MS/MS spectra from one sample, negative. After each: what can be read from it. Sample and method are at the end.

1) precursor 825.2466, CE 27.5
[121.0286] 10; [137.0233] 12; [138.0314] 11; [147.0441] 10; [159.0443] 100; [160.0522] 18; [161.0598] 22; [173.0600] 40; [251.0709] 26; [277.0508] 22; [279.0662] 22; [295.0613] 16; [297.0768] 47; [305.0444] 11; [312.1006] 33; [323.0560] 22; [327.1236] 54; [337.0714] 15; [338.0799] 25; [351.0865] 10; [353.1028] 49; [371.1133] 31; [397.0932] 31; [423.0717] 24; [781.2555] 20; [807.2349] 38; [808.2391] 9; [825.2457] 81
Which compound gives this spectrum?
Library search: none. No formula scored well. Neutral losses: H2O to 807.2349, CO2 to 781.2555.

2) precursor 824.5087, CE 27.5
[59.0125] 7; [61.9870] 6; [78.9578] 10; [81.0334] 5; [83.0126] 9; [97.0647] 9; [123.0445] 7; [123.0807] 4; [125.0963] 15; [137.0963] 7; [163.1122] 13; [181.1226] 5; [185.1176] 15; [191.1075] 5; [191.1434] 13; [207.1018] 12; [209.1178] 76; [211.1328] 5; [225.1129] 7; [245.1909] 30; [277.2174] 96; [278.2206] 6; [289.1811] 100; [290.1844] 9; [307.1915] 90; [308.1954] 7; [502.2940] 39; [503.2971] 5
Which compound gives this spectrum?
C44H75NO11P-; most likely C44H76NO11P as [M-H]-. No structure assigned.
Ranked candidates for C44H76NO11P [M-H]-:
- 0.10 CCC=CCC=CCC=CCCCCCCCC(=O)OCC(COP(=O)([O-])OCC[N+](C)(C)C)OC(=O)CC=CCC1C(O)CC(O)C1C=CC(O)CCCCC
- 0.04 CCC=CCC=CCC=CCCCCCCCC(=O)OC(COC(=O)CC=CCC1C(O)CC(O)C1C=CC(O)CCCCC)COP(=O)([O-])OCC[N+](C)(C)C
- 0.86 other
Annotated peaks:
- 123.0445 C7H7O2-
- 123.0807 C8H11O-
- 125.0963 C8H13O-
- 137.0963 C9H13O-
- 163.1122 C11H15O-
- 181.1226 C11H17O2-
- 185.1176 C10H17O3-
- 191.1075 C12H15O2-
- 191.1434 C13H19O-
- 207.1018 C12H15O3-
- 209.1178 C12H17O3-
- 225.1129 C12H17O4-
- 245.1909 C17H25O-
- 277.2174 C18H29O2-
- 289.1811 C18H25O3-
- 307.1915 C18H27O4-
- 502.2940 C25H45NO7P-

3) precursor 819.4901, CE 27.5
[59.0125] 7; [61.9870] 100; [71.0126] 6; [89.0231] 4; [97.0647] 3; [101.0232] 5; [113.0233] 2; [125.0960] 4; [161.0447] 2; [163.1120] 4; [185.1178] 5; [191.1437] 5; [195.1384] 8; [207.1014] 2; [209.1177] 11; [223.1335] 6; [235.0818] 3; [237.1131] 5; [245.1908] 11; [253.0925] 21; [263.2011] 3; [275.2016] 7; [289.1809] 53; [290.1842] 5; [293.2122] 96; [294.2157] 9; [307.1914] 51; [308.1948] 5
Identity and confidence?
Tentative composition C45H71O13-.
Annotated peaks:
- 163.1120 C11H15O-
- 185.1178 C10H17O3-
- 191.1437 C13H19O-
- 195.1384 C12H19O2-
- 209.1177 C12H17O3-
- 223.1335 C13H19O3-
- 237.1131 C13H17O4-
- 245.1908 C17H25O-
- 253.0925 C9H17O8-
- 275.2016 C18H27O2-
- 289.1809 C18H25O3-
- 293.2122 C18H29O3-
- 307.1914 C18H27O4-

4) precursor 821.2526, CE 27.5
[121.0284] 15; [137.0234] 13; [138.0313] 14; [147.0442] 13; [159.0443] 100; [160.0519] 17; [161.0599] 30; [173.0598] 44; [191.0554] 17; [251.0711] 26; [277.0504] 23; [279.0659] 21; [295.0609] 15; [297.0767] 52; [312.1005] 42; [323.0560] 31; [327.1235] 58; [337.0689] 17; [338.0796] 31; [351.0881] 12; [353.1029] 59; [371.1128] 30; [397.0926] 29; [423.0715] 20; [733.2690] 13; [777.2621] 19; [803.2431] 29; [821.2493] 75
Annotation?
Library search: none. No formula scored well. Neutral losses: H2O to 803.2431, CO2 to 777.2621.

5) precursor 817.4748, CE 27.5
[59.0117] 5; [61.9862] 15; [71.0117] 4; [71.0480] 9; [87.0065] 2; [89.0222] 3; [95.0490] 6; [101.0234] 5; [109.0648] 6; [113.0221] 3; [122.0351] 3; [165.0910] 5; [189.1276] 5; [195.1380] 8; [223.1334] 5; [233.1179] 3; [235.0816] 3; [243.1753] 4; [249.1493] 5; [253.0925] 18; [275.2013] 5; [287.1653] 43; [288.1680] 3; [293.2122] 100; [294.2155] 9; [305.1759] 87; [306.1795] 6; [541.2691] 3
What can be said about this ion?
Tentative composition C45H69O13-.
Annotated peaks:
- 101.0234 C4H5O3-
- 165.0910 C10H13O2-
- 189.1276 C13H17O-
- 195.1380 C12H19O2-
- 223.1334 C13H19O3-
- 243.1753 C17H23O-
- 249.1493 C15H21O3-
- 253.0925 C9H17O8-
- 275.2013 C18H27O2-
- 287.1653 C18H23O3-
- 293.2122 C18H29O3-
- 305.1759 C18H25O4-

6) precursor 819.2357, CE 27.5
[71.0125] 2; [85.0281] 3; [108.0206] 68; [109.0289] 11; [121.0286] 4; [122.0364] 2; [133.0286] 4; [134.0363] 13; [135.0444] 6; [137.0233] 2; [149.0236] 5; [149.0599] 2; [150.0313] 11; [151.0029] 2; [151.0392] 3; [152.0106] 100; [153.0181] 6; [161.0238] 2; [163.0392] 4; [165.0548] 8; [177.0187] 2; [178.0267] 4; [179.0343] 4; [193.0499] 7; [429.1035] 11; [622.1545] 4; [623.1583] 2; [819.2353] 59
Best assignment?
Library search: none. No formula scored well. Small ions: 150.0313 C6H4N3O2-, 108.0206 C4H2N3O-.

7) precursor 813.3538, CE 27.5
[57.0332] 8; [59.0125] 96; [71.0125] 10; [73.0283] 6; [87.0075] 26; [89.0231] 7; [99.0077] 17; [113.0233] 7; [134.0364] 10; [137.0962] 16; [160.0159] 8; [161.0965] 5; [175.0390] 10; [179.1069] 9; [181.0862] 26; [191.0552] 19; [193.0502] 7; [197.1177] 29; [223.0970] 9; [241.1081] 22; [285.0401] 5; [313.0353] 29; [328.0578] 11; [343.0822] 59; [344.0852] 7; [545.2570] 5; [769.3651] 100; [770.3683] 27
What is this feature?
Tentative composition C39H57O18-.
Annotated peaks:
- 134.0364 C8H6O2-•
- 137.0962 C9H13O-
- 161.0965 C11H13O-
- 175.0390 C10H7O3-
- 179.1069 C11H15O2-
- 181.0862 C10H13O3-
- 191.0552 C7H11O6-
- 193.0502 C10H9O4-
- 197.1177 C11H17O3-
- 223.0970 C12H15O4-
- 241.1081 C12H17O5-
- 285.0401 C15H9O6-
- 313.0353 C16H9O7-
- 328.0578 C17H12O7-•
- 343.0822 C18H15O7-
- 769.3651 C38H57O16-

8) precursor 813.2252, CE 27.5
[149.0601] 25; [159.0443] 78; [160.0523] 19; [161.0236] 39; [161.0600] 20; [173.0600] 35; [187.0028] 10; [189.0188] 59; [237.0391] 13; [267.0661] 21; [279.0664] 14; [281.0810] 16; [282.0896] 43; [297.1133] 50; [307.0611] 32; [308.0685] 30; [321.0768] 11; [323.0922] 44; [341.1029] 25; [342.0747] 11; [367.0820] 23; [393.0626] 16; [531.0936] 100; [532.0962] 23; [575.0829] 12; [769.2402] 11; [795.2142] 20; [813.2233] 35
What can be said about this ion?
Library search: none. No formula scored well. Neutral losses: H2O to 795.2142.

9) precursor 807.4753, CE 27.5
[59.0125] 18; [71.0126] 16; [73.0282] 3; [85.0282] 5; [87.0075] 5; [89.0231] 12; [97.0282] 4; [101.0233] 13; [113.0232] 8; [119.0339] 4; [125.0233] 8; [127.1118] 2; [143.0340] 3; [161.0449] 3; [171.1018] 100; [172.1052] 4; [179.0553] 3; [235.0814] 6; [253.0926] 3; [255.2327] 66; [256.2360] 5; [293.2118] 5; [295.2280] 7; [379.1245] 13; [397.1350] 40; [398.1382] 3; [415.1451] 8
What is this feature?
C40H71O16-; most likely C40H72O16 as [M-H]-. No structure assigned.
Annotated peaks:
- 171.1018 C9H15O3-
- 235.0814 C9H15O7-
- 255.2327 C16H31O2-
- 293.2118 C18H29O3-
- 295.2280 C18H31O3-
- 379.1245 C15H23O11-
- 397.1350 C15H25O12-
- 415.1451 C15H27O13-

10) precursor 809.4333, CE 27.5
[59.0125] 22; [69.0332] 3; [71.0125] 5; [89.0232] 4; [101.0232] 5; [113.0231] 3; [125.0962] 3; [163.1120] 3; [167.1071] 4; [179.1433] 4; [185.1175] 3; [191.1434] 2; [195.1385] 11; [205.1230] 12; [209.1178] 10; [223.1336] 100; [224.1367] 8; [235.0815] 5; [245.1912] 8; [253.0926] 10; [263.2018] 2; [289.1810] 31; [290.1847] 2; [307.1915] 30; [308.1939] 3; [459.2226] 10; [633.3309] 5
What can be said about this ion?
Tentative composition C42H65O15-.
Annotated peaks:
- 195.1385 C12H19O2-
- 205.1230 C13H17O2-
- 209.1178 C12H17O3-
- 223.1336 C13H19O3-
- 235.0815 C9H15O7-
- 245.1912 C17H25O-
- 253.0926 C9H17O8-
- 289.1810 C18H25O3-
- 307.1915 C18H27O4-
- 459.2226 C22H35O10-

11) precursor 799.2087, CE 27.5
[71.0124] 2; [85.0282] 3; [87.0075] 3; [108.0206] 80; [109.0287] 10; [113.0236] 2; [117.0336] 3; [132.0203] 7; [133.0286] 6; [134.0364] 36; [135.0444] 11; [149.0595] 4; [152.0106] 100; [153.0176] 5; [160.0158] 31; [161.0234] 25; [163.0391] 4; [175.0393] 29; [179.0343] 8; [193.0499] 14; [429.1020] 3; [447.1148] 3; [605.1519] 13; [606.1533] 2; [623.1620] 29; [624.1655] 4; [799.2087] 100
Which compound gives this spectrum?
Tentative composition C38H39O19-.
Annotated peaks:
- 109.0287 C6H5O2-
- 133.0286 C8H5O2-
- 134.0364 C8H6O2-•
- 135.0444 C8H7O2-
- 152.0106 C7H4O4-•
- 161.0234 C9H5O3-
- 175.0393 C10H7O3-
- 179.0343 C9H7O4-
- 193.0499 C10H9O4-
- 605.1519 C28H29O15-
- 623.1620 C28H31O16-
- 799.2087 C38H39O19- (precursor)

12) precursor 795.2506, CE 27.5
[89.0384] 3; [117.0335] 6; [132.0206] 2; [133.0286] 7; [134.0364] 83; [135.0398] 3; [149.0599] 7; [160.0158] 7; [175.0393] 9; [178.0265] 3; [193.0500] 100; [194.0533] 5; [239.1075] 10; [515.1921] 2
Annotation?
Tentative composition C40H43O17-.
Annotated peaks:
- 133.0286 C8H5O2-
- 134.0364 C8H6O2-•
- 149.0599 C9H9O2-
- 175.0393 C10H7O3-
- 193.0500 C10H9O4-
- 239.1075 C16H15O2-

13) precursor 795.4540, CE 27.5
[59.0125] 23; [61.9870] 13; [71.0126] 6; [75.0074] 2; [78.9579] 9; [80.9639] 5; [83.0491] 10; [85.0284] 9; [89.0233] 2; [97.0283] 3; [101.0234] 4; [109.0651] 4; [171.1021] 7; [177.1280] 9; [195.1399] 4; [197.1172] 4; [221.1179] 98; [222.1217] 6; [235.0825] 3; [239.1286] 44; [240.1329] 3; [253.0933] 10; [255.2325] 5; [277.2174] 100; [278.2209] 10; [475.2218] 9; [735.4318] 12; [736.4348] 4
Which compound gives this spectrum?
Tentative composition C42H67O14-.
Annotated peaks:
- 171.1021 C9H15O3-
- 177.1280 C12H17O-
- 221.1179 C13H17O3-
- 239.1286 C13H19O4-
- 253.0933 C9H17O8-
- 255.2325 C16H31O2-
- 277.2174 C18H29O2-
- 735.4318 C40H63O12-

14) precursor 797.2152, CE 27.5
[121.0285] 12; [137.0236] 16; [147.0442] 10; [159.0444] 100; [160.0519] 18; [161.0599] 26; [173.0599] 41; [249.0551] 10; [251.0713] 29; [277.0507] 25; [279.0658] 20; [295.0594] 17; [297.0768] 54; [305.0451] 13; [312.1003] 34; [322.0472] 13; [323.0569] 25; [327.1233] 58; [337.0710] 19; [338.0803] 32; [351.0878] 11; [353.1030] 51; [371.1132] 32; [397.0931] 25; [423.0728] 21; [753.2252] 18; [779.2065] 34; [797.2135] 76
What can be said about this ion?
Tentative composition C35H41O21-.
Annotated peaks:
- 121.0285 C7H5O2-
- 137.0236 C7H5O3-
- 147.0442 C9H7O2-
- 159.0444 C10H7O2-
- 160.0519 C10H8O2-•
- 161.0599 C10H9O2-
- 173.0599 C11H9O2-
- 249.0551 C16H9O3-
- 251.0713 C16H11O3-
- 277.0507 C17H9O4-
- 279.0658 C17H11O4-
- 297.0768 C17H13O5-
- 312.1003 C18H16O5-•
- 322.0472 C18H10O6-•
- 323.0569 C18H11O6-
- 327.1233 C19H19O5-
- 337.0710 C19H13O6-
- 338.0803 C19H14O6-•
- 351.0878 C20H15O6-
- 353.1030 C20H17O6-
- 371.1132 C20H19O7-
- 397.0931 C21H17O8-
- 423.0728 C22H15O9-
- 753.2252 C34H41O19-
- 779.2065 C35H39O20-
- 797.2135 C35H41O21- (precursor)

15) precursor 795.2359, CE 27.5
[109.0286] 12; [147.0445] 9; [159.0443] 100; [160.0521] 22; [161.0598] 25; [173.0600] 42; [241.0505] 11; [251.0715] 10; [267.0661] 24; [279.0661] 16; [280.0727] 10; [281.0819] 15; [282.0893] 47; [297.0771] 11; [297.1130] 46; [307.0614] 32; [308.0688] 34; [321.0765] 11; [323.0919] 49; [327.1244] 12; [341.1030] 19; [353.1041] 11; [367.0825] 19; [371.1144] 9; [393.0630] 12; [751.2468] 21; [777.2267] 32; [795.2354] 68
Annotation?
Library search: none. No formula scored well. Neutral losses: H2O to 777.2267, CO2 to 751.2468.
